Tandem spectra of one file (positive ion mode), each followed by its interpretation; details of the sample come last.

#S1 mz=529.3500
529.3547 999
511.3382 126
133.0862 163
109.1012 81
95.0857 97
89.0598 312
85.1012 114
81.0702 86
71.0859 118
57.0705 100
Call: Mass differences fit H2O to 511.3382. By mass alone: 133.0862 C6H13O3+, 109.1012 C8H13+, 95.0857 C7H11+, 89.0598 C4H9O2+, 85.1012 C6H13+, 81.0702 C6H9+, 71.0859 C5H11+, 57.0705 C4H9+. Commonly read as 133.0862 (polyethylene glycol unit), 89.0598 (polyethylene glycol unit), though other structures fit. Ranked ion formulas (unconfirmed): C27H49N2O8+ (score 0.45, explains 100%). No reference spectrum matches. RT 5.1 min.

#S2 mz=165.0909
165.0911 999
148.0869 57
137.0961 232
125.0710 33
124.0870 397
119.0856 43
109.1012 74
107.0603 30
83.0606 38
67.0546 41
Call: Mass differences fit CO to 137.0961, CH2O2 to 119.0856. Likely formula C10H12O2 ([M+H]+, ion C10H13O2+). RT 5.1 min.

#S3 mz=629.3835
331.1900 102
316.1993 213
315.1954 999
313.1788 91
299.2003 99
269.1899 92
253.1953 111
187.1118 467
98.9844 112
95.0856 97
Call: Best ion formula, uncertain: C40H53O6+. Confidence 0.81. RT 5.1 min.

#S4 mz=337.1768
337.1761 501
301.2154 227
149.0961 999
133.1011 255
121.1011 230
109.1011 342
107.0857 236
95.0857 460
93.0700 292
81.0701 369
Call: [M+Na]+ of C20H26O3; a weak lead is 4-Oxoretinoic acid, CC(C=CC1=C(C)C(=O)CCC1(C)C)=CC=CC(C)=CC(=O)O or something close to it. This scan alone may not settle the call. Confidence 0.51. RT 5.1 min.
Candidates for C20H26O3 [M+Na]+, with the chance of each: 4-Oxoretinoic acid, CC(C=CC1=C(C)C(=O)CCC1(C)C)=CC=CC(C)=CC(=O)O 0.28 | CC(C)C1=C2C3CC=C(C=O)CC(=O)C3(C)CCC2(C=O)CC1 0.04 | Momilactone A, C=CC1(C)CCC2C(=CC3OC(=O)C4(C)C(=O)CCC2(C)C34)C1 0.04 | DACP analog of retinoic acid, CC(=O)C1=C(C=CC(C)=CC=CC(C)=CC(=O)O)C(C)(C)CC1 0.03 | not listed 0.61

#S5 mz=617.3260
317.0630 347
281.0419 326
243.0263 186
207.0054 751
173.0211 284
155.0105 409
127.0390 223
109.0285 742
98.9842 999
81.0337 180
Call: Likely formula C27H53O13P ([M+H]+, ion C27H54O13P+). Confidence 0.76. RT 5.1 min.

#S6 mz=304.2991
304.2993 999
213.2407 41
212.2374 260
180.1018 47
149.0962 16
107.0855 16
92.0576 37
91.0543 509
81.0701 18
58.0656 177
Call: [M]+ of C21H38N; a weak lead is Benzododecinium, CCCCCCCCCCCC[N+](C)(C)Cc1ccccc1 or something close to it. Class: Benzene and substituted derivatives. Confidence 0.65. RT 5.2 min.
Candidates for C21H38N [M]+, with the chance of each: Benzododecinium, CCCCCCCCCCCC[N+](C)(C)Cc1ccccc1 0.65 | not listed 0.35

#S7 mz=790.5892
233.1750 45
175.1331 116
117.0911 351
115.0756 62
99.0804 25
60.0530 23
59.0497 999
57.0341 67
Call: Assigned ions: 117.0911 C6H13O2+, 59.0497 C3H7O+. Likely CC(O)COC(C)COC(C)COC(C)COC(C)COC(C)COC(C)COC(C)COC(C)COC(C)COC(C)COC(C)COC(C)CO (C39H80O14, [M+NH4]+). Class: Organooxygen compounds. Confidence 0.77. RT 5.2 min.
Candidates for C39H80O14 [M+NH4]+, with the chance of each: CC(O)COC(C)COC(C)COC(C)COC(C)COC(C)COC(C)COC(C)COC(C)COC(C)COC(C)COC(C)COC(C)CO 0.77 | not listed 0.23

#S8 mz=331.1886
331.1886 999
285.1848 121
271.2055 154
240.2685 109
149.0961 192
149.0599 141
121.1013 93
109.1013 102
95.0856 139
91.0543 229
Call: Mass differences fit CH2O2 to 285.1848. Best ion formula, uncertain: C20H27O4+. This scan alone may not settle the call. Confidence 0.82. RT 5.2 min.
Candidates for C20H26O4 [M+H]+, with the chance of each: 15-Hydroxy-7-oxodehydroabietic acid, CC(C)(O)c1ccc2c(c1)C(=O)CC1C(C)(C(=O)O)CCCC21C 0.18 | CC1(C(=O)O)CCCC2(C)C1CCC1(C)c3cocc3C(=O)CC12 0.07 | not listed 0.75

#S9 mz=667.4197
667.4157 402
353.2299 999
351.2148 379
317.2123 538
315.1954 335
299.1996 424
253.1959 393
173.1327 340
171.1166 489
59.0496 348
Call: By mass alone: 173.1327 C13H17+, 171.1166 C13H15+, 59.0496 C3H7O+. Ranked ion formulas (unconfirmed): C38H60NaO8+ (score 0.10, explains 100%). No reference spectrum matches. RT 5.2 min.

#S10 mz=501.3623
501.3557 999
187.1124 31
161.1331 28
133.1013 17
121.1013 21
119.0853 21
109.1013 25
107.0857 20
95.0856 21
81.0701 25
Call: By mass alone: 161.1331 C12H17+, 133.1013 C10H13+, 121.1013 C9H13+, 119.0853 C9H11+, 109.1013 C8H13+, 107.0857 C8H11+, 95.0856 C7H11+, 81.0701 C6H9+. No formula scored well. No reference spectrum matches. RT 5.2 min.

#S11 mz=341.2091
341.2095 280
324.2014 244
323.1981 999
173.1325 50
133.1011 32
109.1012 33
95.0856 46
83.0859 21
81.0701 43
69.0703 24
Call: Mass differences fit H2O to 323.1981. Assigned ions: 323.1981 C20H28NaO2+, 173.1325 C13H17+, 95.0856 C7H11+. Likely formula C20H30O3 ([M+Na]+, ion C20H30NaO3+). Confidence 0.87. RT 5.2 min.
Candidates for C20H30O3 [M+Na]+, with the chance of each: 12-Hydroxyabietic acid, CC(C)C1=CC2=CCC3C(C)(C(=O)O)CCCC3(C)C2CC1O 0.06 | (Ent-7alpha)-7-Hydroxy-8(14),15-pimaradien-19-oic acid, C=CC1(C)C=C2C(O)CC3C(C)(C(=O)O)CCCC3(C)C2CC1 0.06 | not listed 0.88

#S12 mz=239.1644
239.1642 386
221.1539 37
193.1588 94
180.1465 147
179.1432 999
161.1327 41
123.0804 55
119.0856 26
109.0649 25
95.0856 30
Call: Mass differences fit C2H4O2 to 179.1432. [M+H]+ of C14H22O3; a weak lead is 3,4-Dimethyl-5-pentyl-2-furanpropanoic acid, CCCCCc1oc(CCC(=O)O)c(C)c1C or something close to it. Confidence 0.56. RT 5.2 min.
Candidates for C14H22O3 [M+H]+, with the chance of each: 3,4-Dimethyl-5-pentyl-2-furanpropanoic acid, CCCCCc1oc(CCC(=O)O)c(C)c1C 0.43 | not listed 0.57

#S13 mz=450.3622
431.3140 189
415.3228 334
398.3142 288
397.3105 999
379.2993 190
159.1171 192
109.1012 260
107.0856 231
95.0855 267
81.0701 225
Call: By mass alone: 159.1171 C12H15+, 109.1012 C8H13+, 107.0856 C8H11+, 95.0855 C7H11+, 81.0701 C6H9+. No formula scored well. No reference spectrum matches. RT 5.2 min.

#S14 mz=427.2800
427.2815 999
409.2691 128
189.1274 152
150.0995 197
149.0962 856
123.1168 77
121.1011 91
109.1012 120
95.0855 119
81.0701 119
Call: Mass differences fit H2O to 409.2691. Best ion formula, uncertain: C25H40NaO4+. This scan alone may not settle the call. Confidence 0.69. RT 5.2 min.

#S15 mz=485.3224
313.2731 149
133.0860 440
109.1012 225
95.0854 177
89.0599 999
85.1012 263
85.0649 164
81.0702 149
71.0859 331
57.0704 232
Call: Ranked ion formulas (unconfirmed): C25H45N2O7+ (score 0.61, explains 100%). Top candidate: [M+H]+ of C25H44N2O7. If C25H45N2O7+: main product ions: 85.1012 C6H13+, 71.0859 C5H11+, 57.0704 C4H9+. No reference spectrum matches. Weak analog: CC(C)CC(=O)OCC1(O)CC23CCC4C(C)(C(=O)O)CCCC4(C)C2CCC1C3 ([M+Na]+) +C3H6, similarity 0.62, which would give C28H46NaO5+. RT 5.2 min.

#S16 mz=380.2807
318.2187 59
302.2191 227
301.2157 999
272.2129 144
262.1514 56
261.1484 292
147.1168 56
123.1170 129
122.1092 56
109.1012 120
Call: Assigned ions: 301.2157 C20H29O2+, 123.1170 C9H15+. Likely formula C22H34O4 ([M+NH4]+, ion C22H38NO4+). Class: Prenol lipids. Confidence 0.81. RT 5.2 min.

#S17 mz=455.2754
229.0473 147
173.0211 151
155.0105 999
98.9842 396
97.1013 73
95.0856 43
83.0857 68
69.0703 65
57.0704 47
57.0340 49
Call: Peaks explained: 229.0473 C6H14O7P+, 173.0211 C3H10O6P+, 155.0105 C3H8O5P+, 98.9842 H4O4P+. A weak lead: LPG O-15:1, C21H43O8P, [M+H]+. Confidence 0.50. RT 5.2 min.

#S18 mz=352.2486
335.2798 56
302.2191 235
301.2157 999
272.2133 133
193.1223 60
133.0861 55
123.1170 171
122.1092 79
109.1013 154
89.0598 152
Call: Fragment formulas: 193.1223 C12H17O2+, 123.1170 C9H15+, 109.1013 C8H13+. Best ion formula, uncertain: C20H34NO4+. RT 5.2 min.

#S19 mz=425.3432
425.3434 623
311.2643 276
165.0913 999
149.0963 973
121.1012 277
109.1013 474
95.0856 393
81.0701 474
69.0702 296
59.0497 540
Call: Fragments: 165.0913 C10H13O2+, 149.0963 C10H13O+. Likely formula C29H44O2 ([M+H]+, ion C29H45O2+). Class: Prenol lipids. Confidence 0.82. RT 5.2 min.
Candidates, with the chance of each: alpha-Tocotrienol, CC(C)=CCCC(C)=CCCC(C)=CCCC1(C)CCc2c(C)c(O)c(C)c(C)c2O1 as [M+H]+ 0.50 | C=C(CCC=C(C)CCC=C(C)CCC=C(C)C)CCc1c(C)c(O)c(C)c(C)c1O as [M+H]+ 0.07 | CC(C)=CCCC(C)=CCCC(C)=CCCC(C)(O)CCc1c(C)c(O)c(C)c(C)c1O as [M+H-H2O]+ 0.05 | C=CC(=C(C)CCC=C(C)CCCC(C)C)C1(C)CCc2c(C)c(O)c(C)c(C)c2O1 as [M+H]+ 0.04 | CC(C)=CCCC(C)=CCCC(C)=CCCC(C)(O)CCc1c(C)c(C)c(O)c(O)c1C as [M+H-H2O]+ 0.04 | not listed 0.30

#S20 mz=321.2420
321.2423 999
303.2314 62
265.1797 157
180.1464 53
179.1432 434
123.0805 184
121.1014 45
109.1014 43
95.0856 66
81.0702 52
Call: Mass differences fit H2O to 303.2314, C4H8 to 265.1797. Fragment formulas: 303.2314 C20H31O2+, 265.1797 C16H25O3+, 179.1432 C12H19O+, 123.0805 C8H11O+, 95.0856 C7H11+, 81.0702 C6H9+. A weak lead: FA 20:4;O, C20H32O3, [M+H]+. Confidence 0.53. RT 5.2 min.

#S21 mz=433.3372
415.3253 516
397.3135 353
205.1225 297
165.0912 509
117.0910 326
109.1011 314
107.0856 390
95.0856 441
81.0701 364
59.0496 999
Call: Mass differences fit H2O to 415.3253. By mass alone: 109.1011 C8H13+, 107.0856 C8H11+, 95.0856 C7H11+, 81.0701 C6H9+, 59.0496 C3H7O+. Ranked ion formulas (unconfirmed): C24H49O4S+ (score 0.20, explains 100%). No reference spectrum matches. RT 5.2 min.

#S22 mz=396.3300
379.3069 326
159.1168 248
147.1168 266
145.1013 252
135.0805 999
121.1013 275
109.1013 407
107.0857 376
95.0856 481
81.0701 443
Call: Likely formula C20H42O6 ([M+NH4]+, ion C20H46NO6+). This scan alone may not settle the call. Confidence 0.72. RT 5.2 min.
Candidates for C20H42O6 [M+NH4]+, with the chance of each: 2-[2-[2-[2-(2-decoxyethoxy)ethoxy]ethoxy]ethoxy]ethanol, CCCCCCCCCCOCCOCCOCCOCCOCCO 0.11 | CCCCCCC(C)CCOCCOCCOCCOCCOCCO 0.03 | not listed 0.86

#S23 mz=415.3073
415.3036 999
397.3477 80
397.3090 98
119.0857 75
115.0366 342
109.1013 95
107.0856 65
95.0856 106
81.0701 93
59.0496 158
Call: By mass alone: 119.0857 C9H11+, 109.1013 C8H13+, 107.0856 C8H11+, 95.0856 C7H11+, 81.0701 C6H9+, 59.0496 C3H7O+. No formula scored well. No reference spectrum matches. RT 5.2 min.

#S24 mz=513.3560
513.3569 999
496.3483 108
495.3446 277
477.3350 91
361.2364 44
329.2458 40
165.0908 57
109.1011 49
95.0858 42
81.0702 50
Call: Mass differences fit H2O to 495.3446, 2 H2O to 477.3350. Best ion formula, uncertain: C32H49O5+. This scan alone may not settle the call. Confidence 0.69. RT 5.2 min.

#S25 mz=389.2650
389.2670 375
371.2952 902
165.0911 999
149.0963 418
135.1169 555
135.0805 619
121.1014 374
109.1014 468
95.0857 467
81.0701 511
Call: Best ion formula, uncertain: C22H38NaO4+. Another ion of the same compound would help confirm this. Confidence 0.70. RT 5.3 min.

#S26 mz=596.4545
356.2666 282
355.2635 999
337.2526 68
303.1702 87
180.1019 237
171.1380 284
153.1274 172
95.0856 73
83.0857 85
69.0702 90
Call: By mass alone: 95.0856 C7H11+, 83.0857 C6H11+, 69.0702 C5H9+. No formula scored well. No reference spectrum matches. RT 5.3 min.

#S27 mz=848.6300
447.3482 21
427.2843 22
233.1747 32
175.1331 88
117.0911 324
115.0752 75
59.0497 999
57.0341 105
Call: Likely CC(O)COC(C)COC(C)COC(C)COC(C)COC(C)COC(C)COC(C)COC(C)COC(C)COC(C)COC(C)COC(C)COC(C)CO (C42H86O15, [M+NH4]+). Class: Organooxygen compounds. Confidence 0.77. RT 5.3 min.
Candidates for C42H86O15 [M+NH4]+, with the chance of each: CC(O)COC(C)COC(C)COC(C)COC(C)COC(C)COC(C)COC(C)COC(C)COC(C)COC(C)COC(C)COC(C)COC(C)CO 0.77 | not listed 0.23

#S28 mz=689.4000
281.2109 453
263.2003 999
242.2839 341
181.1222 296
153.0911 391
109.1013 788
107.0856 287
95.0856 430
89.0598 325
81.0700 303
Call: By mass alone: 109.1013 C8H13+, 107.0856 C8H11+, 95.0856 C7H11+, 89.0598 C4H9O2+, 81.0700 C6H9+. Commonly read as 89.0598 (polyethylene glycol unit), though other structures fit. No formula scored well. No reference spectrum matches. RT 5.3 min.

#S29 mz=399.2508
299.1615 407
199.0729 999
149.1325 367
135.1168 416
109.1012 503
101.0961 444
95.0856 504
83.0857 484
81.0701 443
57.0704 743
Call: Best ion formula, uncertain: C23H36NaO4+. Confidence 0.53. RT 5.3 min.

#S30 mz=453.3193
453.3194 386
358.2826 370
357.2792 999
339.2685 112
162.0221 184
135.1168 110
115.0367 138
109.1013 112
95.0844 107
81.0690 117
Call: Best ion formula, uncertain: C24H46NaO6+. This scan alone may not settle the call. Confidence 0.74. RT 5.3 min.

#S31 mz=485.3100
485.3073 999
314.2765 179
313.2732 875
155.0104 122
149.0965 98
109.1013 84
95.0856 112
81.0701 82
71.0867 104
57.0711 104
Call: By mass alone: 149.0965 C10H13O+, 109.1013 C8H13+, 95.0856 C7H11+, 81.0701 C6H9+. No formula scored well. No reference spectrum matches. RT 5.3 min.

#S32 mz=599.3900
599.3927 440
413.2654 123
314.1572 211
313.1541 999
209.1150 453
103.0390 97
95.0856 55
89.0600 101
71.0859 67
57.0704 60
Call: Best ion formula, uncertain: C34H56NaO7+. This scan alone may not settle the call. RT 5.3 min.

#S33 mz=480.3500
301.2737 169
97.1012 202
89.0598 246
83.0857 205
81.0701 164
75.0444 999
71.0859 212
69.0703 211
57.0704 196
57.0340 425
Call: By mass alone: 97.1012 C7H13+, 89.0598 C4H9O2+, 83.0857 C6H11+, 75.0444 C3H7O2+, 71.0859 C5H11+, 69.0703 C5H9+, 57.0704 C4H9+, 57.0340 C3H5O+. Commonly read as 89.0598 (polyethylene glycol unit), though other structures fit. Ranked ion formulas (unconfirmed): C28H50NO3S+ (score 0.47, explains 100%); C31H46NO3+ (score 0.15, explains 100%). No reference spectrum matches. RT 5.4 min.

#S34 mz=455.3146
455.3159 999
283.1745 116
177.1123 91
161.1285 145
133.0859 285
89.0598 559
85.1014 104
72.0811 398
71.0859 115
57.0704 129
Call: Best ion formula, uncertain: C27H44NaO4+. Another ion of the same compound would help confirm this. Confidence 0.77. RT 5.4 min.

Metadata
Organism: Rattus norvegicus
Instrument: Q Exactive
Study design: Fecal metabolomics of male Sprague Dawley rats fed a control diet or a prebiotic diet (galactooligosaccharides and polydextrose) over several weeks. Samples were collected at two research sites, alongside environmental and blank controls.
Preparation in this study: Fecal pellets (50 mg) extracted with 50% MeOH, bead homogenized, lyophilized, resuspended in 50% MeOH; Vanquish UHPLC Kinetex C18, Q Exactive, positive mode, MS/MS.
Material: feces
Data set: ONR RatStudy
Accession: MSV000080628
